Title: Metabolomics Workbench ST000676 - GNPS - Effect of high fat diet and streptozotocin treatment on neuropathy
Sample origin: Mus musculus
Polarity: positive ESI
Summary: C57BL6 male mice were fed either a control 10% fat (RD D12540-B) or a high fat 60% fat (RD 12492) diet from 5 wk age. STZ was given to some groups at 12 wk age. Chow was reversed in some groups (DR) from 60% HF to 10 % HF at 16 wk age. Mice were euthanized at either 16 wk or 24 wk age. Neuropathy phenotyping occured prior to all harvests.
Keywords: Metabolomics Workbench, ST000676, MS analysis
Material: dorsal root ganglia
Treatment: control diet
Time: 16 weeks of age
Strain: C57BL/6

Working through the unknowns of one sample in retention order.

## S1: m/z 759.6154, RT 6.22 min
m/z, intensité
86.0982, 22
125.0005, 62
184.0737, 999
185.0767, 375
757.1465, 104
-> A weak lead: SM 37:3;O2, C42H81N2O6P, [M+NH4]+. What was isolated is the M+1 isotope of that ion. Confidence 0.60.

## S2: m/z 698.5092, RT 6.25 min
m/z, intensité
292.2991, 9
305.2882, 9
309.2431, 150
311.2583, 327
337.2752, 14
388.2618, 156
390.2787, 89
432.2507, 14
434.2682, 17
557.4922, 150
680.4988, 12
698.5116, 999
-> A weak lead: PE O-34:4, C39H72NO7P, [M+H]+. Confidence 0.51.
Peak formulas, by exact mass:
309.2431: C19H33O3+
311.2583: C19H35O3+
337.2752: C21H37O3+
388.2618: C20H39NO4P+
390.2787: C20H41NO4P+
432.2507: C21H39NO6P+
434.2682: C21H41NO6P+
557.4922: C37H65O3+
698.5116: precursor

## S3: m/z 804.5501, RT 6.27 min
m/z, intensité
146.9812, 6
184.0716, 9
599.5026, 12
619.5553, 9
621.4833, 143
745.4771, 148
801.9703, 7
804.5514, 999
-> Likely formula C44H80NO8P ([M+Na]+, ion C44H80NNaO8P+). Confidence 0.74.
Peak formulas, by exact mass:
745.4771: C41H71NaO8P+
804.5514: precursor

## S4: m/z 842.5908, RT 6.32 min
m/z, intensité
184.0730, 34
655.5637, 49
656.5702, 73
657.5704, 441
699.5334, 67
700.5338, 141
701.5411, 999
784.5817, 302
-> Best ion formula, uncertain: C46H85NO10P+. This scan alone may not settle the call.

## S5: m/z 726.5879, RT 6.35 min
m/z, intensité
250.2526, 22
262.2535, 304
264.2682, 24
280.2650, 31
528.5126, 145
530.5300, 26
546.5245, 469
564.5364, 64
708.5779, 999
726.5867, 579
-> A weak lead: HexCer 36:2;O2, C42H79NO8, [M+H]+. Confidence 0.63.
Peak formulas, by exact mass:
262.2535: C18H32N+
528.5126: C36H66NO+
546.5245: C36H68NO2+
564.5364: C36H70NO3+
708.5779: C42H78NO7+
726.5867: precursor

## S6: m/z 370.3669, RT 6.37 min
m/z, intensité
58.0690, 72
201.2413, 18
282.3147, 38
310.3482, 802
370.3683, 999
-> Best ion formula, uncertain: C23H48NO2+. Confidence 0.63.
Peak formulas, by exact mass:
282.3147: C19H40N+
310.3482: C21H44N+
370.3683: precursor
Possible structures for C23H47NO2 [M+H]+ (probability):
3-(icosylamino)propanoic acid, CCCCCCCCCCCCCCCCCCCCNCCC(=O)O: 11%
none of these: 89%

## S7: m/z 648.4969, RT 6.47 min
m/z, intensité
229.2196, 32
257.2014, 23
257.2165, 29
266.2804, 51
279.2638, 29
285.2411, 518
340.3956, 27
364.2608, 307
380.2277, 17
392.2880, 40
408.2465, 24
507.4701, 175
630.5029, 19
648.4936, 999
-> Likely formula C35H70NO7P ([M+H]+, ion C35H71NO7P+). This scan alone may not settle the call. Confidence 0.90.
Peak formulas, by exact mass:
285.2411: C17H33O3+
340.3956: C23H50N+
364.2608: C18H39NO4P+
648.4936: precursor

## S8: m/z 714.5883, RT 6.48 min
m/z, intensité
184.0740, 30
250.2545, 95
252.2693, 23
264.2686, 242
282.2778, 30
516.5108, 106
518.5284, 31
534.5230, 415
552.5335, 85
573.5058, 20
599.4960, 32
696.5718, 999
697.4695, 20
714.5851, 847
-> The ion is C41H80NO8+.

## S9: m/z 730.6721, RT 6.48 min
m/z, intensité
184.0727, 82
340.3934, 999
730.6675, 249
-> Ranked ion formulas (unconfirmed): C47H88NO4+ (75% of fragment height).

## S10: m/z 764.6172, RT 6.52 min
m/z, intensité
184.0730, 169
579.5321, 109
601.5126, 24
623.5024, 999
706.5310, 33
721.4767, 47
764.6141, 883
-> A weak lead: PC O-34:0;O, C42H86NO8P, [M+H]+. Confidence 0.62.
Peak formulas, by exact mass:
184.0730: C5H15NO4P+
579.5321: C37H71O4+
623.5024: C34H72O7P+
764.6141: precursor

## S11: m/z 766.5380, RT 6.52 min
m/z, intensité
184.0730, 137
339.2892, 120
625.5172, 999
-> The ion is C43H77NO8P+.

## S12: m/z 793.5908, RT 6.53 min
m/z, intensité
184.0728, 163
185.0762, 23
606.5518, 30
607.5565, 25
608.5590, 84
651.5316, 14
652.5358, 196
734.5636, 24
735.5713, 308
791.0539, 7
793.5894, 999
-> A weak lead: PC O-38:6, C46H82NO7P, [M+H]+. What was isolated is the M+1 isotope of that ion. Confidence 0.69.

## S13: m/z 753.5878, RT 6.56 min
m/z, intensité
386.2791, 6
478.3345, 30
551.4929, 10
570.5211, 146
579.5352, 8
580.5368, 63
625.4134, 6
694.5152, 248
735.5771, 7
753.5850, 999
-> Likely formula C41H83N2O6P ([M+Na]+, ion C41H83N2NaO6P+). Confidence 0.86.
Peak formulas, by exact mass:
570.5211: C36H69NNaO2+
694.5152: C38H74NNaO6P+
753.5850: precursor

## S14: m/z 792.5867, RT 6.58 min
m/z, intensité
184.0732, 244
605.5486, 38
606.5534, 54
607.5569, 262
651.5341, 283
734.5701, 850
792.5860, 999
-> Best ion formula, uncertain: C46H83NO7P+.

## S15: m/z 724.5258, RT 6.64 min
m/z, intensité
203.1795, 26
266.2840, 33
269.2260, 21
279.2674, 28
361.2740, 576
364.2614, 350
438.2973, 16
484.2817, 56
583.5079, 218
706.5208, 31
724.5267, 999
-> A weak lead: PE O-36:5, C41H74NO7P, [M+H]+. Confidence 0.59.
Peak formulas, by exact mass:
203.1795: C15H23+
266.2840: C18H36N+
279.2674: C19H35O+
361.2740: C23H37O3+
364.2614: C18H39NO4P+
484.2817: C25H43NO6P+
583.5079: C39H67O3+
706.5208: C41H73NO6P+
724.5267: precursor

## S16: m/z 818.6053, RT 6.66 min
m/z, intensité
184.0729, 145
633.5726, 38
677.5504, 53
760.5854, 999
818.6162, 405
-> Best ion formula, uncertain: C48H85NO7P+. This scan alone may not settle the call. Some main peaks are unassigned, so the spectrum may be mixed.

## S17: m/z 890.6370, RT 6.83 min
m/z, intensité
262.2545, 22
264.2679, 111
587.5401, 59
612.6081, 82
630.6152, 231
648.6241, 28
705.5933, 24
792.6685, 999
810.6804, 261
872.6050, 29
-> The ion is C48H92NO11S+.

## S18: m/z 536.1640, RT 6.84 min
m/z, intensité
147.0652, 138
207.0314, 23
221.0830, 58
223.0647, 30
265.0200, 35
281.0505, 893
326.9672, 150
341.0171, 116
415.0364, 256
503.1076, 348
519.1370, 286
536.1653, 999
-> Likely siloxane background ion. Confidence 0.95.

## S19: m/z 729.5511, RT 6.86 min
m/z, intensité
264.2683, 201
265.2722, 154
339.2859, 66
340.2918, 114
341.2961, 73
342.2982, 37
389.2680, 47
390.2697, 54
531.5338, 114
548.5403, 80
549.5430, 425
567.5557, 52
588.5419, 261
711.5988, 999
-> Best ion formula, uncertain: C40H78N2O7P+. Another ion of the same compound would help confirm this.

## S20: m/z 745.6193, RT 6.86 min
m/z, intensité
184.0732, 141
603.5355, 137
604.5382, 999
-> Best ion formula, uncertain: C42H86N2O6P+.

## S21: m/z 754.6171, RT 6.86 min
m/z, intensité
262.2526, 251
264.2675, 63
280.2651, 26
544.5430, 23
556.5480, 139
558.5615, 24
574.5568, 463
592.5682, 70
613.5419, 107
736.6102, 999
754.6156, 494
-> A weak lead: HexCer 38:2;O2, C44H83NO8, [M+H]+. Confidence 0.65.
Peak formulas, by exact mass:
262.2526: C18H32N+
264.2675: C18H34N+
556.5480: C38H70NO+
574.5568: C38H72NO2+
592.5682: C38H74NO3+
613.5419: C37H73O6+
736.6102: C44H82NO7+
754.6156: precursor

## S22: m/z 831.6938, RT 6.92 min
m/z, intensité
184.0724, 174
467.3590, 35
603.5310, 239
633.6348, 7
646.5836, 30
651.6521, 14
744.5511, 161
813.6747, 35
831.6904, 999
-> Best ion formula, uncertain: C47H96N2O7P+.

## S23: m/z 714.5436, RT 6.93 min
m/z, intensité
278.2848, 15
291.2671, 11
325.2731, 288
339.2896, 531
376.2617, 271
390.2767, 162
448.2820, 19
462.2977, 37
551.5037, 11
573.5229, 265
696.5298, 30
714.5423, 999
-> Best ion formula, uncertain: C40H77NO7P+.
Peak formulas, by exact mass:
325.2731: C20H37O3+
339.2896: C21H39O3+
390.2767: C20H41NO4P+
462.2977: C23H45NO6P+
573.5229: C38H69O3+
696.5298: C40H75NO6P+
714.5423: precursor

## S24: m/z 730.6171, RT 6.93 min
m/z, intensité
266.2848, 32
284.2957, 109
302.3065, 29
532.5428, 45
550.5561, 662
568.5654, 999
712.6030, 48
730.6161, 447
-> Likely the lipid HexCer 36:0;O2 (C42H83NO8, [M+H]+). Confidence 0.81.
Peak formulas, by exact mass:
284.2957: C18H38NO+
532.5428: C36H70NO+
550.5561: C36H72NO2+
568.5654: C36H74NO3+
730.6161: precursor

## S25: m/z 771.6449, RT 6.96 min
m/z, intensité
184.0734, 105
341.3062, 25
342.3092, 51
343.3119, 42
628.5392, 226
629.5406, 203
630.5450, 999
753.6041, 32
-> A weak lead: HexCer 36:0;O2, C42H83NO8, [M+CH3CN+H]+. Another ion of the same compound would help confirm this. Confidence 0.56.
Peak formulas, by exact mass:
184.0734: C9H12O4+•
343.3119: C23H39N2+

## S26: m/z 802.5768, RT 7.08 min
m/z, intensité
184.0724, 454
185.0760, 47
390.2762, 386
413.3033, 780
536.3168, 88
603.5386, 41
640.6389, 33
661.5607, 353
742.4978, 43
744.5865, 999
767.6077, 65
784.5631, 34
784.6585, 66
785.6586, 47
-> The ion is C47H81NO7P+. Confidence 0.98.
Peak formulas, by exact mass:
184.0724: C9H12O4+•
390.2762: C20H41NO4P+

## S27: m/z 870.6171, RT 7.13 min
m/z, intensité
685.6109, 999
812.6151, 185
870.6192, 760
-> A weak lead: PS 42:3, C48H88NO10P, [M+H]+. Confidence 0.51.
Peak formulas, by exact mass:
685.6109: C45H81O4+
812.6151: C46H87NO8P+
870.6192: precursor

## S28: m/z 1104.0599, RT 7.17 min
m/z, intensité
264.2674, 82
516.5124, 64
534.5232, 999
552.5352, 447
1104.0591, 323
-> Best ion formula, uncertain: C70H139N2O6+. Some main peaks are unassigned, so the spectrum may be mixed.

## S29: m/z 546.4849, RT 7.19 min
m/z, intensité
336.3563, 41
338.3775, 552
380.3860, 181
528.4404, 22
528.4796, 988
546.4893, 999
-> Ranked ion formulas (unconfirmed): C35H64NO3+ (68% of fragment height).
